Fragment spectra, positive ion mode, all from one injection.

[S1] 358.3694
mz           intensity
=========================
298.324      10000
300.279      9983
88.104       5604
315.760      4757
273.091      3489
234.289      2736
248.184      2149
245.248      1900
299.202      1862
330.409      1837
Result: Ion formula C22H48NO2+; adduct and structure open. tR 27.5 min.

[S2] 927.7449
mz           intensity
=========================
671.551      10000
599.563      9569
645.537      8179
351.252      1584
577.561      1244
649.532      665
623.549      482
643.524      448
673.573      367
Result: Ion formula C59H100NaO6+; adduct and structure open. This scan alone may not settle the call. tR 27.5 min.

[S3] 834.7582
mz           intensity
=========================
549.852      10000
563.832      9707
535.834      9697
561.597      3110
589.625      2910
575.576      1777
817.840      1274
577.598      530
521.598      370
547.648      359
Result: Ion formula C52H100NO6+; adduct and structure open. This scan alone may not settle the call. Some main peaks are unassigned, so the spectrum may be mixed. tR 27.6 min.

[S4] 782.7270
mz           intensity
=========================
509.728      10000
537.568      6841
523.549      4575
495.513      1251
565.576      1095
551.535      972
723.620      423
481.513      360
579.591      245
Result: Best ion formula, uncertain: C48H96NO6+. tR 27.6 min.

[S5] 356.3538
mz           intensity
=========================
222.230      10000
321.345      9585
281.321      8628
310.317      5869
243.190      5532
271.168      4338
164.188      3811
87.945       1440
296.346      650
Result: Ion formula C22H46NO2+; adduct and structure open. Some main peaks are unassigned, so the spectrum may be mixed. tR 27.6 min.

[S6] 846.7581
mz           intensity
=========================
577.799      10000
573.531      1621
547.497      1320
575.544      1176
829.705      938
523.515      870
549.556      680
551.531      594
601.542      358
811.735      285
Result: Best ion formula, uncertain: C53H100NO6+. Some main peaks are unassigned, so the spectrum may be mixed. tR 27.6 min.

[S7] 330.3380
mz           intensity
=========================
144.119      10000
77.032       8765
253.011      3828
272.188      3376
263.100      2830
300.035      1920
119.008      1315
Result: Best ion formula, uncertain: C20H44NO2+. Some main peaks are unassigned, so the spectrum may be mixed. tR 27.7 min.

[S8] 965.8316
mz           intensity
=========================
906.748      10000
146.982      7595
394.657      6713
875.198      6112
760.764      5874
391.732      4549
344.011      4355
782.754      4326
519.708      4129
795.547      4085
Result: Best ion formula, uncertain: C61H109N2O6+. Another ion of the same compound would help confirm this. tR 27.7 min.

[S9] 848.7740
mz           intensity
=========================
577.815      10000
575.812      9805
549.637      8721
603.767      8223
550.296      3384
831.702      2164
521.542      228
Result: Best ion formula, uncertain: C53H102NO6+. This scan alone may not settle the call. Some main peaks are unassigned, so the spectrum may be mixed. tR 27.7 min.

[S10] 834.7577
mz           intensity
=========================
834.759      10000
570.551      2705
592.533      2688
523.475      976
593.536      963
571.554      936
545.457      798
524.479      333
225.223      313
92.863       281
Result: Best ion formula, uncertain: C52H100NO6+. This scan alone may not settle the call. tR 27.7 min.

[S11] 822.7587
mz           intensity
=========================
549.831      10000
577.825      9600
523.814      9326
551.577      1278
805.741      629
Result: Best ion formula, uncertain: C51H100NO6+. This scan alone may not settle the call. Some main peaks are unassigned, so the spectrum may be mixed. tR 27.8 min.

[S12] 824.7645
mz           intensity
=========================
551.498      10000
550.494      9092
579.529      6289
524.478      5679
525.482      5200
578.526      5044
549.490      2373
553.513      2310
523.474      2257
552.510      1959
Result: Best ion formula, uncertain: C51H100NO6+. The selected precursor is its M+2 isotope peak. tR 27.8 min.

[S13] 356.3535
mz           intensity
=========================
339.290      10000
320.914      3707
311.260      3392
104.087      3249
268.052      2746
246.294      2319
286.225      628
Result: Best ion formula, uncertain: C22H46NO2+. tR 27.8 min.

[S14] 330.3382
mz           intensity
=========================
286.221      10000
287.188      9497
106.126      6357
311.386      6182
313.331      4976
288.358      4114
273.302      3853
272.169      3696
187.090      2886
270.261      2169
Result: Best ion formula, uncertain: C20H44NO2+. Some main peaks are unassigned, so the spectrum may be mixed. tR 27.9 min.

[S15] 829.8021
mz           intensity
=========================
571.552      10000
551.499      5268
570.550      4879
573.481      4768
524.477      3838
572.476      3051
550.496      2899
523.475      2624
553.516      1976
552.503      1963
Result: Not annotated. tR 27.9 min.

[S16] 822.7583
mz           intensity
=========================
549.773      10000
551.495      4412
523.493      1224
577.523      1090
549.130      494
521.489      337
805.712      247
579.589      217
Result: Best ion formula, uncertain: C51H100NO6+. Some main peaks are unassigned, so the spectrum may be mixed. tR 27.9 min.

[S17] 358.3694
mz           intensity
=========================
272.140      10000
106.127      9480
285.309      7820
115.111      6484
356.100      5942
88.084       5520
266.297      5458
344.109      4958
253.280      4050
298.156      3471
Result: Best ion formula, uncertain: C22H48NO2+. This scan alone may not settle the call. tR 27.9 min.

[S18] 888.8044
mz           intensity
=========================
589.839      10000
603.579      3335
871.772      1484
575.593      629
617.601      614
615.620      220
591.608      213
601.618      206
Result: Ion formula C56H106NO6+; adduct and structure open. This scan alone may not settle the call. Some main peaks are unassigned, so the spectrum may be mixed. tR 28.0 min.

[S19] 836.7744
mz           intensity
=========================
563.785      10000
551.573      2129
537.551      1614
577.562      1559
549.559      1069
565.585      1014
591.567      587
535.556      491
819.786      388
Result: Best ion formula, uncertain: C52H102NO6+. This scan alone may not settle the call. Some main peaks are unassigned, so the spectrum may be mixed. tR 28.1 min.

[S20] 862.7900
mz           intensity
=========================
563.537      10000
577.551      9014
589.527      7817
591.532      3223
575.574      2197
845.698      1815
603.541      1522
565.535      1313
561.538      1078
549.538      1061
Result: Best ion formula, uncertain: C54H104NO6+. tR 28.1 min.

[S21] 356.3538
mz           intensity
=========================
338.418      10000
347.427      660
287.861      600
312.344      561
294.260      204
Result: Ion formula C22H46NO2+; adduct and structure open. Some main peaks are unassigned, so the spectrum may be mixed. tR 28.1 min.

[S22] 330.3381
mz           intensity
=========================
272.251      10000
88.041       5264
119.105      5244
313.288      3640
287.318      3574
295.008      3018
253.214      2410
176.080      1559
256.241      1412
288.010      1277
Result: Best ion formula, uncertain: C20H44NO2+. Some main peaks are unassigned, so the spectrum may be mixed. tR 28.1 min.

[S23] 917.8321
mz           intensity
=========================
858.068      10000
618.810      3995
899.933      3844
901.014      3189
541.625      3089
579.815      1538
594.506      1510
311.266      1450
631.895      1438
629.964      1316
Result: Best ion formula, uncertain: C57H109N2O6+. Another ion of the same compound would help confirm this. tR 28.2 min.

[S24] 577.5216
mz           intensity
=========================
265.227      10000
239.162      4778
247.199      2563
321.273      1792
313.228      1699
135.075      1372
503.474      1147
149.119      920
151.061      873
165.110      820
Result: Best ion formula, uncertain: C37H69O4+. This scan alone may not settle the call. Some main peaks are unassigned, so the spectrum may be mixed. tR 28.3 min.

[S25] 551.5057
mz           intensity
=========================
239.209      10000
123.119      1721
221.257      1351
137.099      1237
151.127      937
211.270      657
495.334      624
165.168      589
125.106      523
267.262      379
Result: Ion formula C35H67O4+; adduct and structure open. This scan alone may not settle the call. Some main peaks are unassigned, so the spectrum may be mixed. tR 28.3 min.

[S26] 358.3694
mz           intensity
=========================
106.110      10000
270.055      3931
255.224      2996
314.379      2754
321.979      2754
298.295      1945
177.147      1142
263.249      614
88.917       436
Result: Best ion formula, uncertain: C22H48NO2+. Some main peaks are unassigned, so the spectrum may be mixed. tR 28.3 min.

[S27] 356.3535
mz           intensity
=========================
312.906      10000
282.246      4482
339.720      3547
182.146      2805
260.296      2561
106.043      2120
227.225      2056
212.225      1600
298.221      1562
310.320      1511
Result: Best ion formula, uncertain: C22H46NO2+. Some main peaks are unassigned, so the spectrum may be mixed. tR 28.3 min.

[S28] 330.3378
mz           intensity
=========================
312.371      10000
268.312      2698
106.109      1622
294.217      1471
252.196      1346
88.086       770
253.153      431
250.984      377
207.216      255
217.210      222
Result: Best ion formula, uncertain: C20H44NO2+. This scan alone may not settle the call. Some main peaks are unassigned, so the spectrum may be mixed. tR 28.3 min.

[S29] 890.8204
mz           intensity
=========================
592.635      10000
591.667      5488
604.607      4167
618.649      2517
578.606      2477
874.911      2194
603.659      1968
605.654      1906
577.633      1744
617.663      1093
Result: Best ion formula, uncertain: C56H108NO6+. tR 28.4 min.

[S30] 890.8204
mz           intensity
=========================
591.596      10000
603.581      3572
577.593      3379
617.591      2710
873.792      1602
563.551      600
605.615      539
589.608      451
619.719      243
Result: Best ion formula, uncertain: C56H108NO6+. This scan alone may not settle the call. tR 28.4 min.

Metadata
Organism or sample type: Homo sapiens
MS platform: LTQ Orbitrap Velos
Preparation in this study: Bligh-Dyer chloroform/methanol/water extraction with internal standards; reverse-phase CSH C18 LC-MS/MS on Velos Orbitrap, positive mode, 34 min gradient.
Run details: treatment: viral protein NSP7 plasmid; time: 48 h; strain: HEK293T; material: cells
Dataset: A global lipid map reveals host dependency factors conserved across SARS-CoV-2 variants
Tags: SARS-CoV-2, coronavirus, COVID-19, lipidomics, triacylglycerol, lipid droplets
